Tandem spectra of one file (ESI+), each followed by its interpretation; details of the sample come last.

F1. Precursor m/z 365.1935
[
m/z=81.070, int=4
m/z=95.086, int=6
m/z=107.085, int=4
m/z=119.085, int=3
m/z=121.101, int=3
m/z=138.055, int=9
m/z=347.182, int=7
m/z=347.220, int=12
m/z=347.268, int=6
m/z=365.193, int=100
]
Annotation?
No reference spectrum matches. No formula scored well. Low-mass fragments fit 138.055 C7H8NO2+, 121.101 C9H13+, 119.085 C9H11+, 107.085 C8H11+, 95.086 C7H11+, 81.070 C6H9+. Retention time: 240 s.

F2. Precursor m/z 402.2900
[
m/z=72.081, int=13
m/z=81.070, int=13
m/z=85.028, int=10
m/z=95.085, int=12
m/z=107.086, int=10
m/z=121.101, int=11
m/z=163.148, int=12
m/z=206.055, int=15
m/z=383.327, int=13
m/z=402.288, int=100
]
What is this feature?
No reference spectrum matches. No formula scored well. Low-mass fragments fit 163.148 C12H19+, 121.101 C9H13+, 107.086 C8H11+, 95.085 C7H11+, 85.028 C4H5O2+, 81.070 C6H9+, 72.081 C4H10N+. Retention time: 234 s.

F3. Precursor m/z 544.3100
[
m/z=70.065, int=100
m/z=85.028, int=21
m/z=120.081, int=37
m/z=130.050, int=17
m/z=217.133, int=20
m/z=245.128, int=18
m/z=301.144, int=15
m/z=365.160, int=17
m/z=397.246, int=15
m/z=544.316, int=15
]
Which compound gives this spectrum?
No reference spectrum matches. No formula scored well. Low-mass fragments fit 130.050 C5H8NO3+, 120.081 C8H10N+, 85.028 C4H5O2+, 70.065 C4H8N+. Retention time: 213 s.

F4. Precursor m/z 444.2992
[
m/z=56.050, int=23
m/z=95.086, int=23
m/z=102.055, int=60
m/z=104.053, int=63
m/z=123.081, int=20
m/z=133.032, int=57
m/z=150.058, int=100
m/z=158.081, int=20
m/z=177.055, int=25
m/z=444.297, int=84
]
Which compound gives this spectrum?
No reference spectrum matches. No formula scored well. Low-mass fragments fit 158.081 C7H12NO3+, 123.081 C8H11O+, 102.055 C4H8NO2+, 95.086 C7H11+, 56.050 C3H6N+. Retention time: 232 s.

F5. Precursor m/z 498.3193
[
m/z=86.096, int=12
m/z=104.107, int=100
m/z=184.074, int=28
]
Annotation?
Tentatively the lipid LPC 15:0;O (C23H48NO8P, [M+H]+). Estimated probability 0.85. Retention time: 215 s.
Peak assignments: m/z 184.074 C5H15NO4P+; m/z 104.107 C5H14NO+; m/z 86.096 C5H12N+

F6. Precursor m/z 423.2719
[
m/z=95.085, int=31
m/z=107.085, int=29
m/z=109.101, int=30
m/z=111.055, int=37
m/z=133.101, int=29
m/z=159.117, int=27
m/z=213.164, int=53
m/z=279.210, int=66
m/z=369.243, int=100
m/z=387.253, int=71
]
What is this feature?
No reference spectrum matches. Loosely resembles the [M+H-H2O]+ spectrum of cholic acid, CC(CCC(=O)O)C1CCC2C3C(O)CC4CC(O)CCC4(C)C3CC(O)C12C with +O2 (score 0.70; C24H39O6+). No formula scored well. Low-mass fragments fit 159.117 C12H15+, 133.101 C10H13+, 111.055 C5H7N2O+, 109.101 C8H13+, 107.085 C8H11+, 95.085 C7H11+. Retention time: 238 s.

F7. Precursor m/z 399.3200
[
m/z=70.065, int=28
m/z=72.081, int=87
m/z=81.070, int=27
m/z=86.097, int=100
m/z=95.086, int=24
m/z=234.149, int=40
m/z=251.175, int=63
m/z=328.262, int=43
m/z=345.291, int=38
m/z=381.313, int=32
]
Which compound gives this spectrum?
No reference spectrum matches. Tentative formulas, best first: C22H43N2O4+, score 0.44. Low-mass fragments fit 95.086 C7H11+, 86.097 C5H12N+, 81.070 C6H9+, 72.081 C4H10N+, 70.065 C4H8N+. Retention time: 222 s.

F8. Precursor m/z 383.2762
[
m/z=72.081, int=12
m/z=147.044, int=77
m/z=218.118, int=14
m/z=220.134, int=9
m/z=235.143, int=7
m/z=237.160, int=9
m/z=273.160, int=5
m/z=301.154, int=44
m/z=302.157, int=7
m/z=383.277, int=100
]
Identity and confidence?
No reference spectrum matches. No formula scored well. Low-mass fragments fit 72.081 C4H10N+. Retention time: 222 s.

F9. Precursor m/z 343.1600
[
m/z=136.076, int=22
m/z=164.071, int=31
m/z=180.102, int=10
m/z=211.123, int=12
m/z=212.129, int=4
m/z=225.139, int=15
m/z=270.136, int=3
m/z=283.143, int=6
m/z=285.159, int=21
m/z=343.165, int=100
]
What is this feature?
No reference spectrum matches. No formula scored well. Low-mass fragments fit 136.076 C8H10NO+. Retention time: 230 s.

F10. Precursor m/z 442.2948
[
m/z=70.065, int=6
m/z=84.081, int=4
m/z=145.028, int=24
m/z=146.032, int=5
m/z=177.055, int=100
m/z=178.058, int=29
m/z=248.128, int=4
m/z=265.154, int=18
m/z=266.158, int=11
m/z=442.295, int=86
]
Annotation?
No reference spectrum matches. Tentative formulas, best first: C27H40NO4+, score 0.31. Low-mass fragments fit 70.065 C4H8N+. Retention time: 234 s.

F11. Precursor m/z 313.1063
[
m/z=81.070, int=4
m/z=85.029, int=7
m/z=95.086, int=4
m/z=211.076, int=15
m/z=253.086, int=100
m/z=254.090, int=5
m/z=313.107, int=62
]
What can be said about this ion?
Ion formula probably C18H17O5+. Estimated probability 0.63. Retention time: 234 s.
Peak assignments: m/z 313.107 precursor; m/z 253.086 C16H13O3+; m/z 211.076 C14H11O2+; m/z 85.029 C4H5O2+
Structure candidates for C18H16O5 [M+H]+, most likely first: 0.26 Combretastatin D-1, O=C1CCc2ccc(O)c(c2)Oc2ccc(cc2)C2OC2CO1; 0.04 O=C1CCc2ccc(O)c(c2)Oc2cccc(c2)C2OC2CO1; 0.70 something else

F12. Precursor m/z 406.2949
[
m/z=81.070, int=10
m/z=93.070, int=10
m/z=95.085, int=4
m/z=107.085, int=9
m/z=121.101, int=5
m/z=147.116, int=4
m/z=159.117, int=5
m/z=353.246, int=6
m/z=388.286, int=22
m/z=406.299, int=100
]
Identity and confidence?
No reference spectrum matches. No formula scored well. Low-mass fragments fit 159.117 C12H15+, 147.116 C11H15+, 121.101 C9H13+, 107.085 C8H11+, 95.085 C7H11+, 93.070 C7H9+, 81.070 C6H9+. Retention time: 224 s.

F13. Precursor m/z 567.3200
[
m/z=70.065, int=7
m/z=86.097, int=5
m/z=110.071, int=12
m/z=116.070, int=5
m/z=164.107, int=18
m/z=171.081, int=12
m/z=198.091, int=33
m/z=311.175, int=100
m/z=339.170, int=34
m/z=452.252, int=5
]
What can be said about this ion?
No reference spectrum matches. Tentative formulas, best first: C28H47N4O6S+, score 0.44. Low-mass fragments fit 164.107 C10H14NO+, 110.071 C5H8N3+, 70.065 C4H8N+. Retention time: 207 s.

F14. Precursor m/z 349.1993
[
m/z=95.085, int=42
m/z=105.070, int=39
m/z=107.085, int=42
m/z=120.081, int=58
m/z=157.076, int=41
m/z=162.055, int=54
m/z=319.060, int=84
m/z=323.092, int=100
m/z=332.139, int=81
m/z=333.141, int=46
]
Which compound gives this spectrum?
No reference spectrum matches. No formula scored well. Low-mass fragments fit 157.076 C10H9N2+, 120.081 C8H10N+, 107.085 C8H11+, 105.070 C8H9+, 95.085 C7H11+. Retention time: 221 s.

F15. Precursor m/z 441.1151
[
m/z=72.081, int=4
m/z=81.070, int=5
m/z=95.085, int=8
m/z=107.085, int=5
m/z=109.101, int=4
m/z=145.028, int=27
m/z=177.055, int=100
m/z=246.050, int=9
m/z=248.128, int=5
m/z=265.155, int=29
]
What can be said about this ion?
Ion formula probably C21H22NaO9+. Estimated probability 0.56. Retention time: 221 s.
Peak assignments: m/z 177.055 C10H9O3+; m/z 145.028 C9H5O2+; m/z 109.101 C8H13+; m/z 107.085 C8H11+; m/z 95.085 C7H11+; m/z 81.070 C6H9+

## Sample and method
Organism or sample type: Homo sapiens
MS platform: Q Exactive
Preparation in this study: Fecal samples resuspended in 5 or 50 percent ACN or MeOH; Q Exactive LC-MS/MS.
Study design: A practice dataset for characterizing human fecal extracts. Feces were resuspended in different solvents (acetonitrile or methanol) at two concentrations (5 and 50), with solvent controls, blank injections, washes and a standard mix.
Sample metadata: material: feces; extract: 5% acetonitrile
Project: Fecal characterization test dataset
Accession: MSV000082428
